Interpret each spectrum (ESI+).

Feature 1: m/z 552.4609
195.1380  4 = C12H19O2+ | 225.1116  1 | 270.2789  2 = C17H36NO+ | 281.1746  2 = C16H25O4+ | 298.3104  27 = C19H40NO+ | 316.3207  3 = C19H42NO2+ | 324.2169  2 = C18H30NO4+ | 342.2272  6 = C18H32NO5+ | 534.4515  11 = C33H60NO4+ loss of H2O | 552.4622  100 = C33H62NO5+ (precursor)
Annotation: Ion formula probably C33H62NO5+. A better scan would help confirm this. tR 28.0 min.

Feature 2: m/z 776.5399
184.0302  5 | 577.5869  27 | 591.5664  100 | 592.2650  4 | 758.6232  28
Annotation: Ion formula probably C41H79NO10P+. A better scan would help confirm this. tR 28.1 min.

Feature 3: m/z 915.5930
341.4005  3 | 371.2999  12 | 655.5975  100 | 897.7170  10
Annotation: Ion formula probably C49H88O13P+. A better scan would help confirm this. tR 28.1 min.

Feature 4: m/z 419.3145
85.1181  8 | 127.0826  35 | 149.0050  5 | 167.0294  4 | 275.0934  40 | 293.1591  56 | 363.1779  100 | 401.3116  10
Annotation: Composition C26H43O4+; not identified further. A better scan would help confirm this. Much of the strong signal is not assigned to this ion. tR 28.1 min.

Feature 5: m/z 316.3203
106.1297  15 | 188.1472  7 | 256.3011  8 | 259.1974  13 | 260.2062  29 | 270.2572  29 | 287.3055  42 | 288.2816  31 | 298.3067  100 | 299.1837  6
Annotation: Ion formula probably C19H42NO2+. tR 28.2 min.

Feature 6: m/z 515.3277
270.2789  3 | 347.1404  14 = C19H24O4P+ | 361.1560  7 = C20H26O4P+ | 403.2029  100 = C23H32O4P+ | 417.2186  11 = C24H34O4P+ loss of C7H14 | 459.2654  88 = C27H40O4P+ loss of C4H8 | 515.3276  16 = C31H48O4P+ (precursor)
Annotation: C31H48O4P+; most likely C31H47O4P as [M+H]+. No structure assigned. tR 28.2 min.

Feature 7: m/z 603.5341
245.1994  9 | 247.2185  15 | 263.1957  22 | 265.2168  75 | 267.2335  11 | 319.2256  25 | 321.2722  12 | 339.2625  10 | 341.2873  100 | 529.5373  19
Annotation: Ion formula probably C39H71O4+. tR 28.2 min.

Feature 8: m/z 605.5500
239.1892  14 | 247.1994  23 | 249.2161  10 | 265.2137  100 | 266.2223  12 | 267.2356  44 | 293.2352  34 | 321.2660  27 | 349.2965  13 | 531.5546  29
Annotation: Composition C39H73O4+; not identified further. A better scan would help confirm this. tR 28.2 min.

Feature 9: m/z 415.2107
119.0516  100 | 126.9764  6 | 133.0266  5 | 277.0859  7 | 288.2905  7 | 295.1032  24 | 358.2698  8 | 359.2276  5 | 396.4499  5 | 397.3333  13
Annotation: Ion formula probably C24H31O6+. This ion alone may not settle the call. Much of the strong signal is not assigned to this ion. tR 28.2 min.

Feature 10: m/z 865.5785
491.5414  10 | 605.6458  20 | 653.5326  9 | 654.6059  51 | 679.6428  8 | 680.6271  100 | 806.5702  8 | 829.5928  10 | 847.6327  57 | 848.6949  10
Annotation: Composition C45H86O13P+; not identified further. This ion alone may not settle the call. tR 28.3 min.

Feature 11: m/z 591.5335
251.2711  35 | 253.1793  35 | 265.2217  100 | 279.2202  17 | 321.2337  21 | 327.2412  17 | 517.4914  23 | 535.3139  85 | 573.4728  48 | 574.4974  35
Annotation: Ion formula probably C38H71O4+. tR 28.3 min.

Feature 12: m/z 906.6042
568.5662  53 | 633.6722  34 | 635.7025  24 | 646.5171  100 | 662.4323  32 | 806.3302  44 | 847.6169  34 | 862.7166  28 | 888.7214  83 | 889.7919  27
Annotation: Ion formula probably C47H89NO13P+. This ion alone may not settle the call. tR 28.4 min.

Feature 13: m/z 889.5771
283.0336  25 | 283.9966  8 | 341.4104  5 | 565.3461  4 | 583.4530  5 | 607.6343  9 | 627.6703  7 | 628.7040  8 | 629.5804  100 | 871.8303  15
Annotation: A weak lead: PI 38:3, C47H85O13P, [M+H]+. A better scan would help confirm this. tR 28.4 min.

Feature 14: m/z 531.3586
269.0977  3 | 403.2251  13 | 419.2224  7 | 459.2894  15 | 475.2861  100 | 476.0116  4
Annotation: Ion formula probably C32H52O4P+. A better scan would help confirm this. Much of the strong signal is not assigned to this ion. tR 28.5 min.

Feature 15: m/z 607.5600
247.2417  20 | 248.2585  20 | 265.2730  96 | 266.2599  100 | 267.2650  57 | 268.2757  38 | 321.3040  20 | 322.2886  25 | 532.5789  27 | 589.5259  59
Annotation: No formula scored well. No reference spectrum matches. tR 28.5 min.

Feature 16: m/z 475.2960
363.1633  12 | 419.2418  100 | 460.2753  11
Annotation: Ion formula probably C28H44O4P+. Much of the strong signal is not assigned to this ion. tR 28.6 min.

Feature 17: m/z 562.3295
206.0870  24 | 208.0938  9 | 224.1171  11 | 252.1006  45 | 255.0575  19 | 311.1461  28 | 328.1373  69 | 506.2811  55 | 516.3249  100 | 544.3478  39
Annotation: Losses from the precursor: CH2O2 to 516.3249. Ranked ion formulas (unconfirmed): C30H48N3O5S+ (83% of fragment height). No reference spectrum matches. tR 28.7 min.

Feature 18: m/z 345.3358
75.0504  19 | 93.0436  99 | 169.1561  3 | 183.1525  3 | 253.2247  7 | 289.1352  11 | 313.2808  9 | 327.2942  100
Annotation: Ion formula probably C21H45O3+. Much of the strong signal is not assigned to this ion. tR 28.7 min.

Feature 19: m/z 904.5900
298.9425  100 = C6H4O12P+ | 300.0343  21 = C11H10NO9+ | 605.3958  8 | 606.6696  14 | 644.6328  55 = C43H82NO2+ | 662.5838  11 | 789.5302  19 | 848.6591  9 | 886.6252  78 | 887.6574  38
Annotation: Ion formula probably C47H87NO13P+. tR 28.8 min.

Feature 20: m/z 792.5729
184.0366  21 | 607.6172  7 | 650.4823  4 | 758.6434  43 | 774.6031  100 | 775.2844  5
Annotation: Ion formula probably C42H83NO10P+. A better scan would help confirm this. Much of the strong signal is not assigned to this ion. tR 28.8 min.

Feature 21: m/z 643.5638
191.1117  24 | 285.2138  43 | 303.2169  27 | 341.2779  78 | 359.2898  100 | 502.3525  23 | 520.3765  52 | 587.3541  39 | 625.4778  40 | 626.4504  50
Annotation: Ion formula probably C42H75O4+. Much of the strong signal is not assigned to this ion. tR 28.9 min.

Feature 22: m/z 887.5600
282.9792  100 | 603.3211  4 | 605.5732  47 | 627.5635  78 | 645.5620  9 = C45H73O2+ | 869.6335  3
Annotation: Ion formula probably C47H84O13P+. This ion alone may not settle the call. tR 28.9 min.

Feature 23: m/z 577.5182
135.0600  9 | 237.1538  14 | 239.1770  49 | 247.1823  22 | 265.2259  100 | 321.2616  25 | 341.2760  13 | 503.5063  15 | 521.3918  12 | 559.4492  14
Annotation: Composition C37H69O4+; not identified further. A better scan would help confirm this. Much of the strong signal is not assigned to this ion. tR 29.0 min.

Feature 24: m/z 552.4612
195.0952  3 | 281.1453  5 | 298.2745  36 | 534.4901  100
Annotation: Ion formula probably C33H62NO5+. A better scan would help confirm this. tR 29.1 min.

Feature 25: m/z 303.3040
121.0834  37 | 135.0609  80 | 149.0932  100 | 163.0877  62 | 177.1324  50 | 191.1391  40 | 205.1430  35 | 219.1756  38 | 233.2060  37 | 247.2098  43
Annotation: Composition C22H39+; not identified further. A better scan would help confirm this. Much of the strong signal is not assigned to this ion. tR 29.1 min.

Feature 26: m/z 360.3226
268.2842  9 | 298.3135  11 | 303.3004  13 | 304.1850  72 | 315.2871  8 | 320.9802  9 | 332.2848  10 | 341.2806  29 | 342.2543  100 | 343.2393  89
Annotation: Ion formula probably C22H43NNaO+. This ion alone may not settle the call. tR 29.1 min.

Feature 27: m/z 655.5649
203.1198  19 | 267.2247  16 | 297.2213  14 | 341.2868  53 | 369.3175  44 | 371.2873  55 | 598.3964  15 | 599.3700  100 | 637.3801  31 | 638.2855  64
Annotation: Composition C43H75O4+; not identified further. A better scan would help confirm this. Much of the strong signal is not assigned to this ion. tR 29.1 min.

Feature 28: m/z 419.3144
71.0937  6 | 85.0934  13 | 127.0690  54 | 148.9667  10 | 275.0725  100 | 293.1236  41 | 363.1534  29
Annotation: Ion formula probably C26H43O4+. A better scan would help confirm this. Much of the strong signal is not assigned to this ion. tR 29.2 min.

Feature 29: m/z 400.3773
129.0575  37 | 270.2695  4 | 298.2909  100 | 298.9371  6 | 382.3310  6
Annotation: Ion formula probably C24H50NO3+. A better scan would help confirm this. Much of the strong signal is not assigned to this ion. tR 29.2 min.

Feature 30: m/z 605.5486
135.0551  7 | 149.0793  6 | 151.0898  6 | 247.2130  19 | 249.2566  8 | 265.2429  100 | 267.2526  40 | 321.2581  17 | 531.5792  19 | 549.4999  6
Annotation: Composition C39H73O4+; not identified further. A better scan would help confirm this. Much of the strong signal is not assigned to this ion. tR 29.2 min.

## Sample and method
Sample origin: Homo sapiens
Acquired on: LTQ Orbitrap Velos
Preparation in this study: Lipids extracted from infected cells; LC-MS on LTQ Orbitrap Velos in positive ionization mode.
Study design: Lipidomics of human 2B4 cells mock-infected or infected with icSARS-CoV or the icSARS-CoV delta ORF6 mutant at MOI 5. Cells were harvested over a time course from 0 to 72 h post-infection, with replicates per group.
Dose: MOI 5
Method: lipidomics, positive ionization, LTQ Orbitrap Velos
Time: 48 h post-infection
Strain: 2B4
Treatment: icSARS-CoV infection
Material: cells
Dataset: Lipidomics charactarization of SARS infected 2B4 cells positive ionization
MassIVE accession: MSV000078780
